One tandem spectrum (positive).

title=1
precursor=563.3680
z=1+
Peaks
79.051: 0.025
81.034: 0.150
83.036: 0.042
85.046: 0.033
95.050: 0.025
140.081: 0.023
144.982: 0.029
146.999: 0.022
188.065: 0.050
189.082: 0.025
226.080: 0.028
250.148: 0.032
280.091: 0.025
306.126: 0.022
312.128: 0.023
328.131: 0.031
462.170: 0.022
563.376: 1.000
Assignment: By mass alone: 95.050 C6H7O+. No confident formula. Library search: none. tR 116 s.

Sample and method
Organism or sample type: Antarctic bacteria
Mass spectrometer: Agilent QTOF
This injection: treatment: sodium nitroprusside (SNP)
Dataset: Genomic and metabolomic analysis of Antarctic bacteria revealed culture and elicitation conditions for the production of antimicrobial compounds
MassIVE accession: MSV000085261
